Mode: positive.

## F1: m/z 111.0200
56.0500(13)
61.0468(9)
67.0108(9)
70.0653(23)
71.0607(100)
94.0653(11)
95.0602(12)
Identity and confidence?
No confident formula. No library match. RT = 9.6 min

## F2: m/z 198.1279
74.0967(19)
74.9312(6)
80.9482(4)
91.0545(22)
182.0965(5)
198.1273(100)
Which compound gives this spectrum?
Composition C14H16N+; not identified further. RT = 4.1 min

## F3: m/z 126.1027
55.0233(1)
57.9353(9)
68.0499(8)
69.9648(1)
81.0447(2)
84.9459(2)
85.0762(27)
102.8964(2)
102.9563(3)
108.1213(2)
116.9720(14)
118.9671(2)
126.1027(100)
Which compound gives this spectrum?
Ion formula probably C6H12N3+. May be an in-source fragment. RT = 11.3 min.
Assigned peaks: 68.0499 C4H6N+ (loss of C2H6N2); 81.0447 C4H5N2+ (loss of C2H7N); 85.0762 C4H9N2+ (loss of C2H3N); 126.1027 C6H12N3+ precursor

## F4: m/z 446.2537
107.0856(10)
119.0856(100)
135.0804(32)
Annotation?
Likely formula C25H32O6 ([M+NH4]+, ion C25H36NO6+). RT = 5.6 min.
Possible structures for C25H32O6 [M+NH4]+ (probability): 0.13 Cc1ccc(C2OC(C(O)CO)C3OC(c4ccc(C)c(C)c4)OC(C)C3O2)cc1C; 0.09 Cc1ccc(C2OC3COC(c4ccc(C(C)C)cc4)OC3C(C(O)CO)O2)cc1C; 0.05 Cc1ccc(C2OCC3OC(c4ccc(C(C)C)cc4)OC(C(O)CO)C3O2)cc1C; 0.73 something else
Assigned peaks: 107.0856 C8H11+; 119.0856 C9H11+; 135.0804 C9H11O+

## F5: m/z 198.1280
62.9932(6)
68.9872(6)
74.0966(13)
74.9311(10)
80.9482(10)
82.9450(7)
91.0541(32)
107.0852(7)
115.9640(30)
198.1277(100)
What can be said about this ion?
Ion formula probably C14H16N+. This spectrum alone may not be enough to confirm it. RT = 6.9 min

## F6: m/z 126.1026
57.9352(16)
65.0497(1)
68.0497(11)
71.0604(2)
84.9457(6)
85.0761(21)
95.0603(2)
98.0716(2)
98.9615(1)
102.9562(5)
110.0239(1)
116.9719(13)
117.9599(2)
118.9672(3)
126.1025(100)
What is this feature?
Ion formula probably C6H12N3+. This spectrum alone may not be enough to confirm it. RT = 10.3 min

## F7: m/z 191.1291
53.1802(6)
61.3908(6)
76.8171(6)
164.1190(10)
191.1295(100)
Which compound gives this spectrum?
Ion formula probably C10H15N4+. May be an in-source fragment. RT = 8.9 min

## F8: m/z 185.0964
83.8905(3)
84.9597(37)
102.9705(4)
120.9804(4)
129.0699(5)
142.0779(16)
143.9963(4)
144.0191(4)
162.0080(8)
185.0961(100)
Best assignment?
Ion formula probably C13H13O+. This spectrum alone may not be enough to confirm it. RT = 4.8 min

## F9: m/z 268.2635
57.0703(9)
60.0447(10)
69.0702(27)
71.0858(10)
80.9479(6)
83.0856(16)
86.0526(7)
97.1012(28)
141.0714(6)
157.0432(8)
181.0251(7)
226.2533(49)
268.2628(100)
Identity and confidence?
Likely formula C17H33NO ([M+H]+, ion C17H34NO+). RT = 11.9 min.
Possible structures for C17H33NO [M+H]+ (probability): 0.26 N-[(E)-pentadec-2-enyl]acetamide, CCCCCCCCCCCCC=CCNC(C)=O; 0.74 something else
Assigned peaks: 57.0703 C4H9+; 60.0447 C2H6NO+; 69.0702 C5H9+; 71.0858 C5H11+; 83.0856 C6H11+; 97.1012 C7H13+; 226.2533 C15H32N+ (loss of C2H2O); 268.2628 C17H34NO+ precursor

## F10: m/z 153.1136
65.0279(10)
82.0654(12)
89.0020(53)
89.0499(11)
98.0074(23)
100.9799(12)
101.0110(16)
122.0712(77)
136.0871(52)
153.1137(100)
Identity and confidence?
Ion formula probably C7H13N4+. This spectrum alone may not be enough to confirm it. RT = 11.5 min.
Assigned peaks: 82.0654 C5H8N+ (loss of C2H5N3); 122.0712 C6H8N3+ (loss of CH5N); 136.0871 C7H10N3+ (loss of NH3); 153.1137 C7H13N4+ precursor

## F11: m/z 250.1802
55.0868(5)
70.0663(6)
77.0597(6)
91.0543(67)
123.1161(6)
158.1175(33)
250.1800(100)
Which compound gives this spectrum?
Likely formula C15H23NO2 ([M+H]+, ion C15H24NO2+). RT = 2.3 min.
Possible structures for C15H23NO2 [M+H]+ (probability): 0.12 1-phenylmethoxy-3-piperidin-1-ylpropan-2-ol, OC(COCc1ccccc1)CN1CCCCC1; 0.05 [1-(2-phenylmethoxyethyl)piperidin-4-yl]methanol, OCC1CCN(CCOCc2ccccc2)CC1; 0.04 O=C(CCCCCCCO)NCc1ccccc1 (in silico); 0.79 something else
Assigned peaks: 77.0597 C3H9O2+; 91.0543 C7H7+; 123.1161 C9H15+; 158.1175 C8H16NO2+ (loss of C7H8); 250.1800 C15H24NO2+ precursor

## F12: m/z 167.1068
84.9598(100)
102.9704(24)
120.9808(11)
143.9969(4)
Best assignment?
Ion formula probably C10H15O2+. Some main peaks are unassigned, so the spectrum may be mixed. RT = 3.3 min

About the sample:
Organism or sample type: Mus musculus
Acquired on: Q Exactive
Sample: time: day 64; latitude and longitude as deposited: 40.10 N, 107.25 W; treatment: vehicle (borate-buffered saline); material: blood plasma; strain: C57BL/6N; method: C18 reverse phase, positive mode, Q Exactive; setting: chronic disruption of rhythms; social defeat: yes
Project: ONR Primary - plasma
